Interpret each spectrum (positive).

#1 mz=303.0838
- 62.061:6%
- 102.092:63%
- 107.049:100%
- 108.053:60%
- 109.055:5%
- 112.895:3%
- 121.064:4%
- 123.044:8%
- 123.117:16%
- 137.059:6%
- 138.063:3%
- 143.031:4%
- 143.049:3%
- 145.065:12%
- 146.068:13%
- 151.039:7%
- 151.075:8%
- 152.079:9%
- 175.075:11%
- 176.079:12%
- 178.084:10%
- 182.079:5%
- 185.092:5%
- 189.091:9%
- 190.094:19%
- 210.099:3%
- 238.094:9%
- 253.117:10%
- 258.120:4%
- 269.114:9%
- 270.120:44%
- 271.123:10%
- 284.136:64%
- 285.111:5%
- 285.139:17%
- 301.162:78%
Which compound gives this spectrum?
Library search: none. Formula: undetermined. Fragments with one fitting formula: 151.075 C9H11O2+, 123.044 C7H7O2+, 107.049 C7H7O+, 102.092 C5H12NO+, 62.061 C2H8NO+. Eluted at 1.3 min.

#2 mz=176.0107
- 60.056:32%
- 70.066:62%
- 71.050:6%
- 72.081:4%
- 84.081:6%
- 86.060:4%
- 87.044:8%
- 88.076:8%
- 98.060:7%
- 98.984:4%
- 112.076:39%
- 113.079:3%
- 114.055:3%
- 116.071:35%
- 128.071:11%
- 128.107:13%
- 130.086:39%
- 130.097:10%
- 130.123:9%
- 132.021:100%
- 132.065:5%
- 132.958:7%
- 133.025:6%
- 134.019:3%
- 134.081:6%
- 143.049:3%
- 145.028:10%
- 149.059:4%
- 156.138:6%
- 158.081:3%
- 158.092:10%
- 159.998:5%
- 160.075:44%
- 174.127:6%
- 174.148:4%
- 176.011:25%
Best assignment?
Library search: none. Formula: undetermined. Mass differences fit CO2 to 132.021. Fragments with one fitting formula: 87.044 C4H7O2+. Eluted at 1.4 min.

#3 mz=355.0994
- 85.029:2%
- 86.097:2%
- 107.086:2%
- 112.896:6%
- 114.893:2%
- 157.065:15% "C11H9O+"
- 159.080:3%
- 164.070:5%
- 174.968:3%
- 185.042:18% "C6H10NaO5+"
- 186.968:2%
- 192.039:90% "C8H9NaO4+•"
- 193.001:5%
- 193.047:41% "C8H10NaO4+"
- 193.997:5%
- 194.036:2%
- 194.053:4%
- 194.080:2%
- 216.123:2%
- 224.077:2%
- 235.011:2%
- 253.158:22%
- 254.161:4%
- 298.108:2%
- 324.081:14% "C13H17NaO8+•"
- 325.085:5%
- 355.099:100% "C14H20NaO9+ precursor"
What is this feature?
Tentatively Leonuriside A, COc1cc(O)cc(OC)c1OC1OC(CO)C(O)C(O)C1O or a related isomer (C14H20O9, [M+Na]+). Likely class: Organooxygen compounds. Confidence 0.52. Eluted at 1.3 min.
Candidates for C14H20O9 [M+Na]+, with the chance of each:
- Leonuriside A, COc1cc(O)cc(OC)c1OC1OC(CO)C(O)C(O)C1O 31%
- Koaburaside, COc1cc(OC2OC(CO)C(O)C(O)C2O)cc(OC)c1O 16%
- something else 53%

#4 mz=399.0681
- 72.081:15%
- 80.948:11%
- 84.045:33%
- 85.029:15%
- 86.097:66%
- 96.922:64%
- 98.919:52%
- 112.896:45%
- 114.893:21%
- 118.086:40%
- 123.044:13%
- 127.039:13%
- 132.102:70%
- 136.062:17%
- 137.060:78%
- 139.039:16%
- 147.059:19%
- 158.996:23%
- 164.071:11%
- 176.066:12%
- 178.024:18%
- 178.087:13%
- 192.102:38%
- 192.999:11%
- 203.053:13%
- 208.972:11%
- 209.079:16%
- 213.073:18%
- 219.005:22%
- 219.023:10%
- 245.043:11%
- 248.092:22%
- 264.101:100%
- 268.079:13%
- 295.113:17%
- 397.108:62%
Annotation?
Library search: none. Formula: undetermined. Mass differences fit C6H12O6 to 219.005. Fragments with one fitting formula: 139.039 C7H7O3+, 136.062 C5H6N5+, 132.102 C6H14NO2+, 127.039 C6H7O3+, 123.044 C7H7O2+, 118.086 C5H12NO2+, 86.097 C5H12N+, 85.029 C4H5O2+, 84.045 C4H6NO+, 72.081 C4H10N+. Eluted at 1.3 min.

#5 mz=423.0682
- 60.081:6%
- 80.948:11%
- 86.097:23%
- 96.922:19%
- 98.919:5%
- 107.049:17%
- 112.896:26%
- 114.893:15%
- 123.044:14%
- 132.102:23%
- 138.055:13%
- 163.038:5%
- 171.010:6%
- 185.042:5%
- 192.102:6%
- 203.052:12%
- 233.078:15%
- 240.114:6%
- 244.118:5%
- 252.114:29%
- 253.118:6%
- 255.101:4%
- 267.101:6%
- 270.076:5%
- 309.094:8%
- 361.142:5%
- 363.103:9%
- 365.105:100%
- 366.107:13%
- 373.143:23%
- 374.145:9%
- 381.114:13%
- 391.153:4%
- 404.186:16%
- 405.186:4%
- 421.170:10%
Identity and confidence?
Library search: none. Formula: undetermined. Fragments with one fitting formula: 132.102 C6H14NO2+, 123.044 C7H7O2+, 107.049 C7H7O+, 86.097 C5H12N+. Eluted at 1.3 min.

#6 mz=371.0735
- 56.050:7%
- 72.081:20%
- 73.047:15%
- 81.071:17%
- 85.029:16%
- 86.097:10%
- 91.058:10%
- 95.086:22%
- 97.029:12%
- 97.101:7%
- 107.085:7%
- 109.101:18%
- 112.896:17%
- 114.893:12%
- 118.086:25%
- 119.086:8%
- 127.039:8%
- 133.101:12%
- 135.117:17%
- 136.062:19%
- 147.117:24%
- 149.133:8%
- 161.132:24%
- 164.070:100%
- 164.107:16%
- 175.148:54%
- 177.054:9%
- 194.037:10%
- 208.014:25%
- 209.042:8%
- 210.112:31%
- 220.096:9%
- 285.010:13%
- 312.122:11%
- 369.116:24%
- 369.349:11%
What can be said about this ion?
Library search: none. Formula: undetermined. Fragments with one fitting formula: 164.107 C10H14NO+, 161.132 C12H17+, 149.133 C11H17+, 147.117 C11H15+, 136.062 C5H6N5+, 135.117 C10H15+, 133.101 C10H13+, 127.039 C6H7O3+, 119.086 C9H11+, 118.086 C5H12NO2+, 109.101 C8H13+, 107.085 C8H11+, 97.101 C7H13+, 97.029 C5H5O2+, 95.086 C7H11+, 86.097 C5H12N+, 85.029 C4H5O2+, 72.081 C4H10N+. Eluted at 1.3 min.

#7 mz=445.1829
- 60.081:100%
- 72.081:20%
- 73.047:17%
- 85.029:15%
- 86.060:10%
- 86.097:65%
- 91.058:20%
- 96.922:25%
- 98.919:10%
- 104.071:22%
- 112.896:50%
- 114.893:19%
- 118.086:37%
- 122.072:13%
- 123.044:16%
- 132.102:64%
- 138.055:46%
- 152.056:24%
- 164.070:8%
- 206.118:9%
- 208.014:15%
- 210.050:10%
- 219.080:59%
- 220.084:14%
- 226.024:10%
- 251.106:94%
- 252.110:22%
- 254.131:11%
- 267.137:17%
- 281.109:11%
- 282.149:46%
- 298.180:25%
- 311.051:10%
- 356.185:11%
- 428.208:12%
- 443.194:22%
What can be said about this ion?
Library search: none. Formula: undetermined. Fragments with one fitting formula: 138.055 C7H8NO2+, 132.102 C6H14NO2+, 123.044 C7H7O2+, 122.072 C6H8N3+, 118.086 C5H12NO2+, 104.071 C4H10NO2+, 86.097 C5H12N+, 86.060 C4H8NO+, 85.029 C4H5O2+, 72.081 C4H10N+. Eluted at 1.3 min.

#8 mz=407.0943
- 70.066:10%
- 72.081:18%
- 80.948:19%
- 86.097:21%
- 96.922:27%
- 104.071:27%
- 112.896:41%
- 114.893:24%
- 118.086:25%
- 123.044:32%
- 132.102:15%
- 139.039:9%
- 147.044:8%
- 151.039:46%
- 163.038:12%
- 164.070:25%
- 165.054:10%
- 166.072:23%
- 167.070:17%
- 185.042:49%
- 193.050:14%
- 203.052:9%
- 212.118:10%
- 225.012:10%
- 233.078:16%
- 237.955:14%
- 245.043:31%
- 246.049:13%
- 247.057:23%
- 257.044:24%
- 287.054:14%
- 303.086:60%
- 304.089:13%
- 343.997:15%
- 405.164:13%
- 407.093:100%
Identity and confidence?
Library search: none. Formula: undetermined. Fragments with one fitting formula: 166.072 C6H8N5O+, 151.039 C8H7O3+, 132.102 C6H14NO2+, 123.044 C7H7O2+, 118.086 C5H12NO2+, 104.071 C4H10NO2+, 86.097 C5H12N+, 72.081 C4H10N+, 70.066 C4H8N+. Eluted at 1.3 min.

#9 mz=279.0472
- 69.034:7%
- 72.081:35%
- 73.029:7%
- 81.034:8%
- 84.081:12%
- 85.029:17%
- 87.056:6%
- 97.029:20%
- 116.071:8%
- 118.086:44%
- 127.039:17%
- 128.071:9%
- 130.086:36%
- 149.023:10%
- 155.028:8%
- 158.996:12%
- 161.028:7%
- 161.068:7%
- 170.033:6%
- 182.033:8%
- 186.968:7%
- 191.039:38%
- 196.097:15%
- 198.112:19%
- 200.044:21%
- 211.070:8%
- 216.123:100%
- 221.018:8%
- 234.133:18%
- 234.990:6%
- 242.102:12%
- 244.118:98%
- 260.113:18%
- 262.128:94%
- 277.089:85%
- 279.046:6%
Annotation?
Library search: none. Formula: undetermined. Fragments with one fitting formula: 130.086 C6H12NO2+, 128.071 C6H10NO2+, 127.039 C6H7O3+, 118.086 C5H12NO2+, 116.071 C5H10NO2+, 97.029 C5H5O2+, 87.056 C3H7N2O+, 85.029 C4H5O2+, 81.034 C5H5O+, 73.029 C3H5O2+, 72.081 C4H10N+. Eluted at 1.2 min.

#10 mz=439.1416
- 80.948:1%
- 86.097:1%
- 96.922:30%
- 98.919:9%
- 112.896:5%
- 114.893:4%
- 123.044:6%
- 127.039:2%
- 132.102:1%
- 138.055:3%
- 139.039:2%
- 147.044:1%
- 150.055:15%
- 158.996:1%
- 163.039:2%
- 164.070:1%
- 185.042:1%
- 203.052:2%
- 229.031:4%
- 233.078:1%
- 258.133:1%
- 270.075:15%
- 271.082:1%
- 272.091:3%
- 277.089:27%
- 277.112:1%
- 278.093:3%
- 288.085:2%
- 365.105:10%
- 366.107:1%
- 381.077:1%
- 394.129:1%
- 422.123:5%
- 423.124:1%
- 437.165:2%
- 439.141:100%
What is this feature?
C15H28NaO13+; most likely C15H28O13 as [M+Na]+. No structure assigned. Eluted at 1.3 min.

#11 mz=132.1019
- 68.983:3%
- 69.070:8% "C5H9+ loss of CH5NO2"
- 74.024:12% "C2H4NO2+ loss of C4H10"
- 84.045:15% "C4H6NO+ loss of C2H8O"
- 84.081:9% "C5H10N+ loss of CH4O2"
- 85.048:2%
- 86.097:100% "C5H12N+ loss of CH2O2"
- 87.056:6%
- 87.100:6%
- 88.040:2%
- 130.050:3%
- 130.086:3%
- 132.102:2% "C6H14NO2+ precursor"
What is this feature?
Tentatively Leucine, CC(C)CC(N)C(=O)O or a related isomer (C6H13NO2, [M+H]+). Likely class: Carboxylic acids and derivatives. Confidence 0.62. Eluted at 1.3 min.
Candidates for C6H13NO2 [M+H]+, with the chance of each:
- Leucine, CC(C)CC(N)C(=O)O 62%
- Isoleucine, CCC(C)C(N)C(=O)O 5%
- something else 33%

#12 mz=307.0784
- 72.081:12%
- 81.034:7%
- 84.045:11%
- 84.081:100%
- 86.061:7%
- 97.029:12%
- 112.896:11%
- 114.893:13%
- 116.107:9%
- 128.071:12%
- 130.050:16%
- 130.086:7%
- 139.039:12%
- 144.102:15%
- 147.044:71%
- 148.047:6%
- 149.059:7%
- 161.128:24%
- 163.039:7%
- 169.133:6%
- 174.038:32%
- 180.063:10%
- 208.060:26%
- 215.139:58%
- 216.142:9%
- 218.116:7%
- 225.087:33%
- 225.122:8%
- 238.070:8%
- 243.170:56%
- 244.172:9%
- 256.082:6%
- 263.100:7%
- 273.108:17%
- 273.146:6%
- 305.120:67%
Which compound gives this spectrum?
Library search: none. Formula: undetermined. Fragments with one fitting formula: 144.102 C7H14NO2+, 139.039 C7H7O3+, 130.086 C6H12NO2+, 130.050 C5H8NO3+, 128.071 C6H10NO2+, 116.107 C6H14NO+, 97.029 C5H5O2+, 86.061 C4H8NO+, 84.081 C5H10N+, 84.045 C4H6NO+, 81.034 C5H5O+. Eluted at 1.3 min.

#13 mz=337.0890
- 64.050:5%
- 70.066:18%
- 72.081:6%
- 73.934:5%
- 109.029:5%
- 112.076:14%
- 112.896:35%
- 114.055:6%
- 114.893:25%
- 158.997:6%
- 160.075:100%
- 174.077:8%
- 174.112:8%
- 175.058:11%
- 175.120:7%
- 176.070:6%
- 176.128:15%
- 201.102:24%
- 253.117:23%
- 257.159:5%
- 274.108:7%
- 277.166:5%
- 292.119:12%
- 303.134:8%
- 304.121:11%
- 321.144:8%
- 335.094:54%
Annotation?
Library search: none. Formula: undetermined. Fragments with one fitting formula: 174.077 C7H12NO4+, 160.075 C10H10NO+, 114.055 C5H8NO2+, 112.076 C6H10NO+, 109.029 C6H5O2+, 72.081 C4H10N+, 70.066 C4H8N+. Eluted at 1.3 min.

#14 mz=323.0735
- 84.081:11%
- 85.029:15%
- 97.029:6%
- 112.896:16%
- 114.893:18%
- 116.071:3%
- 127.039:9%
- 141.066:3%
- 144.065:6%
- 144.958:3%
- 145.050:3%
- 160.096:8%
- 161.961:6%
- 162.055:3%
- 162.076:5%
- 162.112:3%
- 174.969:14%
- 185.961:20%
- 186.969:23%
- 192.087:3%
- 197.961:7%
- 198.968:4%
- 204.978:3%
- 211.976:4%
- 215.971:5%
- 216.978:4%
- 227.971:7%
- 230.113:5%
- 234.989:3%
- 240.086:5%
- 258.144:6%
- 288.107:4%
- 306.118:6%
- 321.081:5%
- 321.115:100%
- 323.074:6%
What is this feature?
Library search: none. Formula: undetermined. Fragments with one fitting formula: 144.065 C6H10NO3+, 127.039 C6H7O3+, 97.029 C5H5O2+, 85.029 C4H5O2+, 84.081 C5H10N+. Eluted at 1.2 min.

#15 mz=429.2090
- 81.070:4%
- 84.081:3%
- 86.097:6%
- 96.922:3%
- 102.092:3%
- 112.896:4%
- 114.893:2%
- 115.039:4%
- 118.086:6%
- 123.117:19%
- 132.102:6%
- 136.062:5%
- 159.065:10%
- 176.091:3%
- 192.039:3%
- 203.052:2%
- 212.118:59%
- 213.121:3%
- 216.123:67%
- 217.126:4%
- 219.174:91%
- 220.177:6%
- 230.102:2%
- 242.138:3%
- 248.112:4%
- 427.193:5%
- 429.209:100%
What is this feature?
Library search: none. Tentative formulas, best first: C17H29N6O7+ (score 0.22, explains 88%). Fragments with one fitting formula: 136.062 C5H6N5+, 132.102 C6H14NO2+, 123.117 C9H15+, 118.086 C5H12NO2+, 86.097 C5H12N+. Eluted at 1.4 min.

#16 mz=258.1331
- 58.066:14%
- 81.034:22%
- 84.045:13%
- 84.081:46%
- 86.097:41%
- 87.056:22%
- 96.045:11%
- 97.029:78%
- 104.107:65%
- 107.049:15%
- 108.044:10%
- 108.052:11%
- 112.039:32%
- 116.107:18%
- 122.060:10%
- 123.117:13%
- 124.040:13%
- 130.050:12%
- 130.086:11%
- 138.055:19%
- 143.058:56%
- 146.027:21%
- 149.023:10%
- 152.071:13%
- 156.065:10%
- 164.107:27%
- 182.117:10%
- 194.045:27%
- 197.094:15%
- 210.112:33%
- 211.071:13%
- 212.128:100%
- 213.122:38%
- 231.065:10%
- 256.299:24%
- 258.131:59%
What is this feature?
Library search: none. Formula: undetermined. Mass differences fit CH2O2 to 212.128. Fragments with one fitting formula: 164.107 C10H14NO+, 156.065 C7H10NO3+, 152.071 C8H10NO2+, 138.055 C7H8NO2+, 130.086 C6H12NO2+, 130.050 C5H8NO3+, 124.040 C6H6NO2+, 123.117 C9H15+, 122.060 C7H8NO+, 116.107 C6H14NO+, 112.039 C5H6NO2+, 107.049 C7H7O+, 104.107 C5H14NO+, 97.029 C5H5O2+, 96.045 C5H6NO+, 87.056 C3H7N2O+, 86.097 C5H12N+, 84.081 C5H10N+, 84.045 C4H6NO+, 81.034 C5H5O+. Eluted at 1.3 min.

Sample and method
Species: Nelumbo nucifera
MS platform: Q Exactive
Study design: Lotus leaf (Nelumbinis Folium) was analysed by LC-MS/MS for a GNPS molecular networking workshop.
Method: Q Exactive
Material: leaf
Data set: Workshop molecular network
Keywords: Lotus leaf (Nelumbinis Folium), GNPS
Accession: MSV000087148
